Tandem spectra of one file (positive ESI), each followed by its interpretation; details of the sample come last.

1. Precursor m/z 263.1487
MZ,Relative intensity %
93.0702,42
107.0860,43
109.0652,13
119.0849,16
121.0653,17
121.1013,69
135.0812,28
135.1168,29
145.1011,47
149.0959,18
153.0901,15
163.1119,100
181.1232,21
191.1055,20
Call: Ranked ion formulas (unconfirmed): C12H23O6+ (72% of fragment height). The first would be C12H22O6 as [M+H]+. If C12H23O6+: fragment formulas: 181.1232 C11H17O2+, 163.1119 C11H15O+, 153.0901 C9H13O2+, 149.0959 C10H13O+, 145.1011 C11H13+, 135.1168 C10H15+, 135.0812 C9H11O+, 121.1013 C9H13+, 121.0653 C8H9O+, 119.0849 C9H11+, 109.0652 C7H9O+, 107.0860 C8H11+, 93.0702 C7H9+. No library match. Elutes at 3.5 min.

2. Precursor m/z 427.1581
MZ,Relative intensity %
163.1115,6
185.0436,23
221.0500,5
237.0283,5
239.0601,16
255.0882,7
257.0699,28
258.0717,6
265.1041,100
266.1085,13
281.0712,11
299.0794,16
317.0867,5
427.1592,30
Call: C18H28NaO10+; most likely C18H28O10 as [M+Na]+. No structure assigned. (p = 0.73). Elutes at 3.5 min.
Annotated peaks: 163.1115 C11H15O+; 185.0436 C8H9O5+; 265.1041 C12H18NaO5+; 317.0867 C13H17O9+; 427.1592 C18H28NaO10+ precursor

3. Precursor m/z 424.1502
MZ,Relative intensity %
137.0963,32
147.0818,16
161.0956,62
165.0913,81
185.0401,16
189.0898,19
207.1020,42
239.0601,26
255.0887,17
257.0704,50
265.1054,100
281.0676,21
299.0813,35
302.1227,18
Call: Small ions: 165.0913 C10H13O2+, 137.0963 C9H13O+. No formula scored well. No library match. Elutes at 3.5 min.

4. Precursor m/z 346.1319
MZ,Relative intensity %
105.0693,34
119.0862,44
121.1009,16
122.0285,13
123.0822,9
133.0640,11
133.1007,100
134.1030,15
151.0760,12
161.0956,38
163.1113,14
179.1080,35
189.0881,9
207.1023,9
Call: Best ion formula, uncertain: C15H24NO6S+. (p = 0.57). Elutes at 3.6 min.
Annotated peaks: 105.0693 C8H9+; 119.0862 C9H11+; 121.1009 C9H13+; 133.0640 C9H9O+; 133.1007 C10H13+; 151.0760 C9H11O2+; 161.0956 C11H13O+; 163.1113 C11H15O+; 207.1023 C12H15O3+

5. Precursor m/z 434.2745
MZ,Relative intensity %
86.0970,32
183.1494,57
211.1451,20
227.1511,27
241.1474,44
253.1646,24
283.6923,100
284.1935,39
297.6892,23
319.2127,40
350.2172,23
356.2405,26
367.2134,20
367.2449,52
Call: Small ions: 86.0970 C5H12N+. No formula scored well. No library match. Elutes at 3.7 min.

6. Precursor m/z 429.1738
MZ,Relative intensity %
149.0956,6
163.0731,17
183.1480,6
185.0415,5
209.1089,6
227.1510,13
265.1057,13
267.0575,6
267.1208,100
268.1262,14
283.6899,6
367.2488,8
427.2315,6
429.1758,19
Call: C18H30NaO10+; most likely C18H30O10 as [M+Na]+. No structure assigned. A better scan would help confirm this. (p = 0.84). Elutes at 3.8 min.
Annotated peaks: 149.0956 C10H13O+; 163.0731 C8H12NaO2+; 185.0415 C6H10NaO5+; 267.1208 C12H20NaO5+; 429.1758 C18H30NaO10+ precursor

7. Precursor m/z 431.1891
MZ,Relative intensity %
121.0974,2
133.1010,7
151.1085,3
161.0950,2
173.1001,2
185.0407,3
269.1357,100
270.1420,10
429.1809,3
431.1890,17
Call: Best ion formula, uncertain: C18H32NaO10+. (p = 0.82). Elutes at 3.9 min.
Annotated peaks: 133.1010 C10H13+; 269.1357 C12H22NaO5+; 431.1890 C18H32NaO10+ precursor

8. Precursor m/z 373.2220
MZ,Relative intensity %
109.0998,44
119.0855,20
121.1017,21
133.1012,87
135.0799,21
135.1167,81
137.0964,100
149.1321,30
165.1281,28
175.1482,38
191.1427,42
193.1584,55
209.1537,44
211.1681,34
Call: C19H33O7+; most likely C19H32O7 as [M+H]+. No structure assigned. (p = 0.93). Elutes at 3.9 min.
Annotated peaks: 119.0855 C9H11+; 121.1017 C9H13+; 133.1012 C10H13+; 135.0799 C9H11O+; 135.1167 C10H15+; 137.0964 C9H13O+; 149.1321 C11H17+; 165.1281 C11H17O+; 175.1482 C13H19+; 191.1427 C13H19O+; 193.1584 C13H21O+; 209.1537 C13H21O2+
Candidates for C19H32O7 [M+H]+, with the chance of each: CC1=CC(=O)CC(C)(C)C1CCC(C)OC1OC(CO)C(O)C(O)C1O (12%); not listed (88%)

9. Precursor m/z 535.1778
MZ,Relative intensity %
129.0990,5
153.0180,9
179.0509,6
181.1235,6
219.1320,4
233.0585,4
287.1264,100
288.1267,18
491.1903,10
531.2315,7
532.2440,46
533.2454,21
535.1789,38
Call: Best ion formula, uncertain: C24H32NaO12+. (p = 0.74). Elutes at 4.2 min.
Annotated peaks: 153.0180 C7H5O4+; 287.1264 C15H20NaO4+; 491.1903 C23H32NaO10+ loss of CO2; 535.1789 C24H32NaO12+ precursor

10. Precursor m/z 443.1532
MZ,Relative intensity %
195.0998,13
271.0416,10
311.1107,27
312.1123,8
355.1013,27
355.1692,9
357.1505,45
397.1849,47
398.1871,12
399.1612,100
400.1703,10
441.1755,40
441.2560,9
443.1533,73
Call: Precursor loses C5H8O4 to 311.1107. No formula scored well. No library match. Elutes at 4.2 min.

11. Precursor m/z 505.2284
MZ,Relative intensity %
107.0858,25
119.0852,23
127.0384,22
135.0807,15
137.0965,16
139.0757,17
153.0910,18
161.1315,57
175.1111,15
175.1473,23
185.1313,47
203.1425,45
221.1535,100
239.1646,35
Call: Best ion formula, uncertain: C23H37O12+. (p = 0.78). Elutes at 4.3 min.
Annotated peaks: 107.0858 C8H11+; 119.0852 C9H11+; 127.0384 C6H7O3+; 135.0807 C9H11O+; 137.0965 C9H13O+; 139.0757 C8H11O2+; 153.0910 C9H13O2+; 161.1315 C12H17+; 175.1111 C12H15O+; 175.1473 C13H19+; 203.1425 C14H19O+; 221.1535 C14H21O2+; 239.1646 C14H23O3+

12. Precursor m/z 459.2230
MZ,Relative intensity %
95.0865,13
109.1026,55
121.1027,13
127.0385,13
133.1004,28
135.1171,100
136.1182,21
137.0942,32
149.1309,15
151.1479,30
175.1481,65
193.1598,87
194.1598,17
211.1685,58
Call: Precursor loses C12H20O10 to 135.1171. Small ions: 151.1479 C11H19+, 135.1171 C10H15+. No formula scored well. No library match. Elutes at 4.3 min.

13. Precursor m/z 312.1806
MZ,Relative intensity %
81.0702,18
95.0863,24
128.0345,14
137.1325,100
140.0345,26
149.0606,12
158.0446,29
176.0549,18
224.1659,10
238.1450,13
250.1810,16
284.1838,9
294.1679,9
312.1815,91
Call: C16H26NO5+; most likely C16H25NO5 as [M+H]+. No structure assigned. (p = 0.75). Elutes at 4.3 min.
Annotated peaks: 81.0702 C6H9+; 95.0863 C7H11+; 128.0345 C5H6NO3+; 137.1325 C10H17+; 140.0345 C6H6NO3+; 149.0606 C9H9O2+; 158.0446 C6H8NO4+; 176.0549 C6H10NO5+; 250.1810 C15H24NO2+ loss of CH2O3; 312.1815 C16H26NO5+ precursor

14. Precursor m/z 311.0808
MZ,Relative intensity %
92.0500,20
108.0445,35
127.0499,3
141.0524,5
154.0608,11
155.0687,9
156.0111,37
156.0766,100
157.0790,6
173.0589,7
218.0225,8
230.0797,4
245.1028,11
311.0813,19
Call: Likely Sulfadimethoxine, COc1cc(NS(=O)(=O)c2ccc(N)cc2)nc(OC)n1 (C12H14N4O4S, [M+H]+). (p = 0.79). Elutes at 4.4 min.
Annotated peaks: 92.0500 C6H6N+ from *c1ccc(N)cc1; 108.0445 C6H6NO+; 154.0608 C6H8N3O2+ from *Nc1cc(OC)nc(OC)n1; 156.0111 C6H6NO2S+ from *S(=O)(=O)c1ccc(N)cc1; 156.0766 C6H10N3O2+ from *Nc1cc(OC)nc(OC)n1; 218.0225 C6H8N3O4S+ from *S(=O)(=O)Nc1cc(OC)nc(OC)n1; 245.1028 C12H13N4O2+ loss of H2O2S; 311.0813 C12H15N4O4S+ precursor
Candidates for C12H14N4O4S [M+H]+, with the chance of each: Sulfadimethoxine, COc1cc(NS(=O)(=O)c2ccc(N)cc2)nc(OC)n1 (79%); sulphamoprine, COc1cc(OC)nc(NS(=O)(=O)c2ccc(N)cc2)n1 (9%); Sulfadoxine, COc1ncnc(NS(=O)(=O)c2ccc(N)cc2)c1OC (5%); not listed (7%)

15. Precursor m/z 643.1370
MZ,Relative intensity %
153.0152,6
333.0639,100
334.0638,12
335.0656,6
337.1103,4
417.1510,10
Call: Best ion formula, uncertain: C24H28N8NaO8S2+. (p = 0.79). Elutes at 4.4 min.

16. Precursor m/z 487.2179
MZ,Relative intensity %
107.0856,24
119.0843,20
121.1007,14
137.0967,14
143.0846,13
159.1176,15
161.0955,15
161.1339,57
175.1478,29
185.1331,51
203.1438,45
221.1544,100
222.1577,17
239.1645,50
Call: Best ion formula, uncertain: C23H35O11+. (p = 0.78). Elutes at 4.6 min.
Annotated peaks: 107.0856 C8H11+; 121.1007 C9H13+; 137.0967 C9H13O+; 143.0846 C11H11+; 159.1176 C12H15+; 161.0955 C11H13O+; 175.1478 C13H19+; 185.1331 C14H17+; 203.1438 C14H19O+; 221.1544 C14H21O2+; 239.1645 C14H23O3+

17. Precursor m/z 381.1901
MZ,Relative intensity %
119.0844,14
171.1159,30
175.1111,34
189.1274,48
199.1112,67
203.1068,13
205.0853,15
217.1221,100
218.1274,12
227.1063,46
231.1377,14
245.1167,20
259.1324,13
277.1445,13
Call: C20H29O7+; most likely C20H28O7 as [M+H]+. No structure assigned. (p = 0.78). Elutes at 5.1 min.
Annotated peaks: 171.1159 C13H15+; 175.1111 C12H15O+; 189.1274 C13H17O+; 199.1112 C14H15O+; 203.1068 C13H15O2+; 205.0853 C12H13O3+; 217.1221 C14H17O2+; 231.1377 C15H19O2+; 245.1167 C15H17O3+; 259.1324 C16H19O3+; 277.1445 C16H21O4+

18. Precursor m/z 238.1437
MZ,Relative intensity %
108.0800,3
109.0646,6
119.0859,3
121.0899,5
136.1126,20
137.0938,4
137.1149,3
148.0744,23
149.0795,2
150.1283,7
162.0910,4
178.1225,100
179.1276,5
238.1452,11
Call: C13H20NO3+; most likely C13H19NO3 as [M+H]+. No structure assigned. (p = 0.85). Elutes at 5.4 min.
Annotated peaks: 109.0646 C7H9O+; 136.1126 C9H14N+; 150.1283 C10H16N+ loss of C3H4O3; 178.1225 C11H16NO+ loss of C2H4O2; 238.1452 C13H20NO3+ precursor

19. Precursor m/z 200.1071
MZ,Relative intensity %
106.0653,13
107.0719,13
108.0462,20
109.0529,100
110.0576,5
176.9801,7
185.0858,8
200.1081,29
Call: C13H14NO+; most likely C13H13NO as [M+H]+. No structure assigned. Likely class: Benzene and substituted derivatives. A better scan would help confirm this. (p = 0.93). Elutes at 5.6 min.
Annotated peaks: 106.0653 C7H8N+ loss of C6H6O; 109.0529 C6H7NO+•; 200.1081 C13H14NO+ precursor

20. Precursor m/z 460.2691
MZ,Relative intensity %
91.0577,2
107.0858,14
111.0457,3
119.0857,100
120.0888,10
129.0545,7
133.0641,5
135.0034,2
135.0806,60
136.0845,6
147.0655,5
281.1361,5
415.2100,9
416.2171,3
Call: Small ions: 135.0806 C9H11O+, 129.0545 C6H9O3+, 119.0857 C9H11+, 107.0858 C8H11+. No formula scored well. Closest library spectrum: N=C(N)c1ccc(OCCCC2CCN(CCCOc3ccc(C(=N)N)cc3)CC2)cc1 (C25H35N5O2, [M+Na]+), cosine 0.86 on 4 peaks; too weak to name it. Elutes at 6.3 min.

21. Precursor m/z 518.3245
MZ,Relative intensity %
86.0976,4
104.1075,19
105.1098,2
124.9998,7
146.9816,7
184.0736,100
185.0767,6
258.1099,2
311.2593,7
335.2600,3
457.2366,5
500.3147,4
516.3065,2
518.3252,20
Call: Probably LPC 18:3, C26H48NO7P, as [M+H]+. (p = 0.75). Elutes at 6.5 min.
Annotated peaks: 104.1075 C5H14NO+; 124.9998 C2H6O4P+; 184.0736 C5H15NO4P+; 500.3147 C26H47NO6P+ loss of H2O; 518.3252 C26H49NO7P+ precursor

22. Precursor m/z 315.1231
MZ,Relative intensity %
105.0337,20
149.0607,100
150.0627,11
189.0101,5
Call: Ion formula C18H19O5+; adduct and structure open. A better scan would help confirm this. Elutes at 6.5 min.

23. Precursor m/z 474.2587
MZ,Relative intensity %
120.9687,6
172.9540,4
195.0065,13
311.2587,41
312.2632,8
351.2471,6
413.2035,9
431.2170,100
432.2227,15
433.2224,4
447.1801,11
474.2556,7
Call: A weak lead: LPE 16:1, C21H42NO7P, [M+Na]+. (p = 0.52). Elutes at 6.6 min.
Annotated peaks: 120.9687 C2H2O4P+; 311.2587 C19H35O3+; 431.2170 C19H37NaO7P+ loss of C2H5N; 474.2556 C21H42NNaO7P+ precursor

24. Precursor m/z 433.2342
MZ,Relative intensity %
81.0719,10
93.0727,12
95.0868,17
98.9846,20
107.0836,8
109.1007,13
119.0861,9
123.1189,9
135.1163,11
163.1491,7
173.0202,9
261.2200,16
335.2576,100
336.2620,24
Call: C21H38O7P+; most likely C21H37O7P as [M+H]+. No structure assigned. Likely class: Glycerophospholipids. (p = 0.87). Elutes at 6.7 min.
Annotated peaks: 98.9846 H4O4P+; 109.1007 C8H13+; 119.0861 C9H11+; 135.1163 C10H15+; 163.1491 C12H19+; 173.0202 C3H10O6P+; 335.2576 C21H35O3+ loss of H3PO4

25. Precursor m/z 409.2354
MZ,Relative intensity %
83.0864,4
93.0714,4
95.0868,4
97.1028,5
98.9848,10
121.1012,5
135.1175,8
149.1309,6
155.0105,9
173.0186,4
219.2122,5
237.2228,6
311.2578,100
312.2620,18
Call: Precursor loses H3PO4 to 311.2578. Small ions: 121.1012 C9H13+. Ranked ion formulas (unconfirmed): C19H38O7P+ (42% of fragment height). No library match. Elutes at 6.8 min.

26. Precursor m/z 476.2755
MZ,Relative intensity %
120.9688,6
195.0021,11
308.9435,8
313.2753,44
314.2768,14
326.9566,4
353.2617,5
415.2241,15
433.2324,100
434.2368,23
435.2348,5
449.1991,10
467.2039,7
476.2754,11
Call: A weak lead: LPE 16:0, C21H44NO7P, [M+Na]+. (p = 0.59). Elutes at 7.0 min.
Annotated peaks: 120.9688 C2H2O4P+; 195.0021 C3H9NaO6P+; 433.2324 C19H39NaO7P+ loss of C2H5N; 476.2754 C21H44NNaO7P+ precursor

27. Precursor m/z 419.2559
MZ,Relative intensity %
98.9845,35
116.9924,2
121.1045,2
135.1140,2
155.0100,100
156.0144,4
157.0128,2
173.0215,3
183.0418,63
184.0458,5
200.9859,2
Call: Best ion formula, uncertain: C21H40O6P+. This ion alone may not settle the call. (p = 0.78). Elutes at 7.3 min.
Annotated peaks: 98.9845 H4O4P+; 155.0100 C3H8O5P+; 183.0418 C5H12O5P+

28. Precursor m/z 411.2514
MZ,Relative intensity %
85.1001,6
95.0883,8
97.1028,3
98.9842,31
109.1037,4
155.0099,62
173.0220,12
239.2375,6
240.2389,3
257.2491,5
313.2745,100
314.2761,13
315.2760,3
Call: Probably LPA 16:0, C19H39O7P, as [M+H]+. (p = 0.78). Elutes at 7.4 min.
Annotated peaks: 98.9842 H4O4P+; 155.0099 C3H8O5P+; 239.2375 C16H31O+; 313.2745 C19H37O3+ loss of H3PO4

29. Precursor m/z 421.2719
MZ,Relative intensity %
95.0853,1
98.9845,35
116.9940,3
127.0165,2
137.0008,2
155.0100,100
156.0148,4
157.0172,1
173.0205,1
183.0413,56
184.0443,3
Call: Best ion formula, uncertain: C21H42O6P+. (p = 0.58). Elutes at 7.8 min.
Annotated peaks: 98.9845 H4O4P+; 155.0100 C3H8O5P+; 183.0413 C5H12O5P+

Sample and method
Source given for the study: food metagenome
Mass spectrometer: maXis
Preparation in this study: Food samples extracted and analysed by untargeted LC-MS/MS on a Bruker maXis qTOF; injection volume and dilution vary between runs.
Study design: A diverse collection of food and beverage samples (fruit, vegetables, meat, fish, dairy, tea, coffee) was profiled by LC-MS for the Global FoodOmics project. The data support a Qemistree molecular-family analysis of food chemistry rather than a controlled comparison.
Material: Mango_raw
Data set: Qemistree Food data set with inputs
